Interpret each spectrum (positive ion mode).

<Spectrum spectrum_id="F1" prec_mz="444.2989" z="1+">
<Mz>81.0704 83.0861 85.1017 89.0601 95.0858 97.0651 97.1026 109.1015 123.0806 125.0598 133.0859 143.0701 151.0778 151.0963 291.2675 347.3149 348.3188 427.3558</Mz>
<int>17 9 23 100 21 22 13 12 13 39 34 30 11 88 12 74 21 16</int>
<annotation>"C6H9+" "C6H11+" "C6H13+" "C4H9O2+" "C7H11+" "C6H9O+" "" "C8H13+" "" "C7H9O2+" "C6H13O3+" "C7H11O3+" "C6H15O2S+" "C6H15O4+" "" "C20H43O4+ (loss of H3NO3S)" "" ""</annotation>
</Spectrum>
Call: Tentatively 2-[2-(2-tetradecoxyethoxy)ethoxy]ethyl hydrogen sulfate, CCCCCCCCCCCCCCOCCOCCOCCOS(=O)(=O)O or a related isomer (C20H42O7S, [M+NH4]+). Likely class: Organic sulfuric acids and derivatives. RT = 360 s.
Structure candidates for C20H42O7S [M+NH4]+, most likely first: 67% 2-[2-(2-tetradecoxyethoxy)ethoxy]ethyl hydrogen sulfate, CCCCCCCCCCCCCCOCCOCCOCCOS(=O)(=O)O | 33% not listed

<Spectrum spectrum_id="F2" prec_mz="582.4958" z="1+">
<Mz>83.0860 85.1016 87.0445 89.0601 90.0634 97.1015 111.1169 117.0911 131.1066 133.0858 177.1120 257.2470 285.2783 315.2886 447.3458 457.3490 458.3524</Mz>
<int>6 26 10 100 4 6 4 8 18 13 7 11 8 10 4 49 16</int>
<annotation>"C6H11+" "C6H13+" "C4H7O2+" "" "" "C7H13+" "C8H15+" "C6H13O2+" "C7H15O2+" "" "" "C16H33O2+" "C18H37O2+" "C19H39O3+" "" "" ""</annotation>
</Spectrum>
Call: Ion C31H68NO8+, likely [M+NH4]+ of C31H64O8; structure open. RT = 361 s.
Structure candidates for C31H64O8 [M+NH4]+, most likely first: 9% CCCCCCCCCCCCCCOCCOCCOCCOCCOCCOCCOCCOC(C)C (in silico) | 8% CCCCCCCCCCCCCCOCC(C)OCC(C)OCC(C)OCCOCCOCCOCCO | 83% not listed

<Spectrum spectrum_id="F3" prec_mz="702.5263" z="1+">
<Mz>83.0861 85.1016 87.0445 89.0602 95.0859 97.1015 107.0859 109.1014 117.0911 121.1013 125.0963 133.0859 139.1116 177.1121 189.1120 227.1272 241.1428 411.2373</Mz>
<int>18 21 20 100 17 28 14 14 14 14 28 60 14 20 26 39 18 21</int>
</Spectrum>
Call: Low-mass fragments fit 139.1116 C9H15O+, 133.0859 C6H13O3+, 117.0911 C6H13O2+, 109.1014 C8H13+, 107.0859 C8H11+, 97.1015 C7H13+, 95.0859 C7H11+, 89.0602 C4H9O2+, 87.0445 C4H7O2+, 85.1016 C6H13+, 83.0861 C6H11+. Possible markers: 133.0859 (polyethylene glycol unit), 89.0602 (polyethylene glycol unit). RT = 362 s

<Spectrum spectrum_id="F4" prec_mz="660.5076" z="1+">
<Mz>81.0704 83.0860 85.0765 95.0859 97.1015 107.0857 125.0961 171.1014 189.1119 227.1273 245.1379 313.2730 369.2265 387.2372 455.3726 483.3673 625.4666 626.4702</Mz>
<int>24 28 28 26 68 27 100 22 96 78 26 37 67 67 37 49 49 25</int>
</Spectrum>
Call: Low-mass fragments fit 107.0857 C8H11+, 97.1015 C7H13+, 95.0859 C7H11+, 85.0765 C4H9N2+, 83.0860 C6H11+, 81.0704 C6H9+. RT = 362 s

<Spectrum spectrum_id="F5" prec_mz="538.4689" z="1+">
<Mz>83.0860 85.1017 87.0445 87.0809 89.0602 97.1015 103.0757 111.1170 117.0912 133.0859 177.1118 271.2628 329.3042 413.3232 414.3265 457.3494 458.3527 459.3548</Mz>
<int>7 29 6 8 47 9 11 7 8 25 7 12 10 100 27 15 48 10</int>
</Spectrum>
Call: Ion C29H64NO7+, likely [M+NH4]+ of C29H60O7; structure open. Much of the strong signal is not assigned to this ion. RT = 363 s

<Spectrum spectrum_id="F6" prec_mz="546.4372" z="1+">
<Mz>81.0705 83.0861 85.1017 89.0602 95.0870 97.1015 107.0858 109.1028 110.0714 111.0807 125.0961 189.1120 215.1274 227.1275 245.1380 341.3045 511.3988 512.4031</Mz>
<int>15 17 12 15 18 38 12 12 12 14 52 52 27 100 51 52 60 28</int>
<annotation>"C6H9+" "C6H11+" "C6H13+" "" "" "C7H13+" "C8H11+" "" "" "C7H11O+" "" "C9H17O4+" "C11H19O4+" "C12H19O4+" "C12H21O5+" "C21H41O3+" "C30H55O6+ (loss of H2O + NH3)" ""</annotation>
</Spectrum>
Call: Ion C30H60NO7+, likely [M+NH4]+ of C30H56O7; structure open. RT = 364 s

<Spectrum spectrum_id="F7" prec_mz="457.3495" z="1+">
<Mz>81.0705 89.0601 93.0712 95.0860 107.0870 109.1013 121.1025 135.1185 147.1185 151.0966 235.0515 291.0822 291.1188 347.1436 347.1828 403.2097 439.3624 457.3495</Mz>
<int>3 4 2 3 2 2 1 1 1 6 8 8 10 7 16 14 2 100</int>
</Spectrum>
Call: Composition C24H50NaO6+; not identified further. Another ion of the same compound would help confirm this. RT = 365 s

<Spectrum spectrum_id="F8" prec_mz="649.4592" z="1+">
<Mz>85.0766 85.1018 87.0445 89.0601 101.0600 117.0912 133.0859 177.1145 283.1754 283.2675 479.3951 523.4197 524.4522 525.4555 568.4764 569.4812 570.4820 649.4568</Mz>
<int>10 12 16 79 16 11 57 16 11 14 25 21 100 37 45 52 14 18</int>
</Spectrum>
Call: Low-mass fragments fit 133.0859 C6H13O3+, 117.0912 C6H13O2+, 101.0600 C5H9O2+, 89.0601 C4H9O2+, 87.0445 C4H7O2+, 85.1018 C6H13+, 85.0766 C4H9N2+. Possible markers: 133.0859 (polyethylene glycol unit), 89.0601 (polyethylene glycol unit). RT = 365 s

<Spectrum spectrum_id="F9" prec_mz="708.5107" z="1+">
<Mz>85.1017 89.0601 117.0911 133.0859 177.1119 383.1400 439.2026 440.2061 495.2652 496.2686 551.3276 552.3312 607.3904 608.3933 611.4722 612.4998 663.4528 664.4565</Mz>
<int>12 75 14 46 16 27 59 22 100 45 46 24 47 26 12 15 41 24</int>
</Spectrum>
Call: Mass differences fit C2H7N to 663.4528. Low-mass fragments fit 133.0859 C6H13O3+, 117.0911 C6H13O2+, 89.0601 C4H9O2+, 85.1017 C6H13+. Possible markers: 133.0859 (polyethylene glycol unit), 89.0601 (polyethylene glycol unit). RT = 366 s

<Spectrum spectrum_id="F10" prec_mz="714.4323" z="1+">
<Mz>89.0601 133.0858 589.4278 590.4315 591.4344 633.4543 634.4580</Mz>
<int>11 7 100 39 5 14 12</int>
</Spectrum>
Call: Low-mass fragments fit 133.0858 C6H13O3+, 89.0601 C4H9O2+. Tentative formulas, best first: C37H65NO10P+ 0.23. RT = 366 s

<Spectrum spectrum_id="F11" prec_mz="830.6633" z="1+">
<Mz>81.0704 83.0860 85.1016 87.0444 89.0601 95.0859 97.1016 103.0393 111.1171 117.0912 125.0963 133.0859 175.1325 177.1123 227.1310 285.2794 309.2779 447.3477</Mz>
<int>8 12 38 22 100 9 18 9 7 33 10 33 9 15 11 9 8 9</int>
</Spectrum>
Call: Low-mass fragments fit 133.0859 C6H13O3+, 117.0912 C6H13O2+, 111.1171 C8H15+, 103.0393 C4H7O3+, 97.1016 C7H13+, 95.0859 C7H11+, 89.0601 C4H9O2+, 87.0444 C4H7O2+, 85.1016 C6H13+, 83.0860 C6H11+, 81.0704 C6H9+. Possible markers: 133.0859 (polyethylene glycol unit), 89.0601 (polyethylene glycol unit). RT = 368 s

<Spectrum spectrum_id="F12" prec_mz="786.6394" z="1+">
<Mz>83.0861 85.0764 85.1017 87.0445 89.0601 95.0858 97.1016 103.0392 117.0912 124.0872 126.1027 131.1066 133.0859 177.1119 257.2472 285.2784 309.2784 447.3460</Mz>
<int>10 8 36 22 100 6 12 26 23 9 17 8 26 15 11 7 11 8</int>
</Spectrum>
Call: Low-mass fragments fit 133.0859 C6H13O3+, 131.1066 C7H15O2+, 126.1027 C6H12N3+, 124.0872 C6H10N3+, 117.0912 C6H13O2+, 103.0392 C4H7O3+, 97.1016 C7H13+, 95.0858 C7H11+, 89.0601 C4H9O2+, 87.0445 C4H7O2+, 85.1017 C6H13+, 85.0764 C4H9N2+, 83.0861 C6H11+. Possible markers: 133.0859 (polyethylene glycol unit), 89.0601 (polyethylene glycol unit). RT = 369 s

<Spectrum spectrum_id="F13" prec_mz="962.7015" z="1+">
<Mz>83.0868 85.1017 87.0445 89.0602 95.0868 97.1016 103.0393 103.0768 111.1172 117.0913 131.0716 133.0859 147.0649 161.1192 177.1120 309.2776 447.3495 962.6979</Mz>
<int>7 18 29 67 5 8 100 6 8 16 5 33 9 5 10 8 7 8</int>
<annotation>"" "C6H13+" "C4H7O2+" "C4H9O2+" "" "C7H13+" "C4H7O3+" "" "C8H15+" "C6H13O2+" "" "C6H13O3+" "C6H11O4+" "" "C8H17O4+" "" "" "C48H100NO17+ (precursor)"</annotation>
</Spectrum>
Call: Ion C48H100NO17+, likely [M+NH4]+ of C48H96O17; structure open. RT = 370 s.
Structure candidates for C48H96O17 [M+NH4]+, most likely first: 12% CCCCCCCCCCCCCCCCCCOCCOCCOCCOCCOCCOCCOCCOCCOCCOCCOCCOCCOCCOCCOCC(=O)O (in silico) | 88% not listed

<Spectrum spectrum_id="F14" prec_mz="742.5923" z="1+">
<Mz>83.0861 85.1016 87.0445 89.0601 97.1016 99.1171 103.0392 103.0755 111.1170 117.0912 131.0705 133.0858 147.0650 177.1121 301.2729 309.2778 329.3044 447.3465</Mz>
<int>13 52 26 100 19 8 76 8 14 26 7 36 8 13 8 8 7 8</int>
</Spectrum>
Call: Low-mass fragments fit 133.0858 C6H13O3+, 131.0705 C6H11O3+, 117.0912 C6H13O2+, 111.1170 C8H15+, 103.0755 C5H11O2+, 103.0392 C4H7O3+, 99.1171 C7H15+, 97.1016 C7H13+, 89.0601 C4H9O2+, 87.0445 C4H7O2+, 85.1016 C6H13+, 83.0861 C6H11+. Possible markers: 133.0858 (polyethylene glycol unit), 89.0601 (polyethylene glycol unit). RT = 371 s

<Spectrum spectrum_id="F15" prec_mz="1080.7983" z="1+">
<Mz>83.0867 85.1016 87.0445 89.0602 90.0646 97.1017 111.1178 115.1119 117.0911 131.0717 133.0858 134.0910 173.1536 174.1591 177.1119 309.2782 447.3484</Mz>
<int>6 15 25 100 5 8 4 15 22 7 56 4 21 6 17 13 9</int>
<annotation>"" "C6H13+" "C4H7O2+" "C4H9O2+" "" "C7H13+" "C8H15+" "C7H15O+" "C6H13O2+" "" "C6H13O3+" "" "C10H21O2+" "" "C8H17O4+" "C20H37O2+" "C28H47O4+"</annotation>
</Spectrum>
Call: Ion C54H114NO19+, likely [M+NH4]+ of C54H110O19; structure open. Likely class: Organooxygen compounds. RT = 376 s.
Structure candidates for C54H110O19 [M+NH4]+, most likely first: 48% CCCCCCCCCCCCCCCCCCOCCOCCOCCOCCOCCOCCOCCOCCOCCOCCOCCOCCOCCOCCOCCOCCOCCOCCO | 52% not listed

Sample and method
Source given for the study: environmental samples
MS platform: Q Exactive
Sample metadata: extract: 50% ethanol swab; material: surface swab; setting: roommates apartment
Project: MS Human Habitat Group 4
Accession: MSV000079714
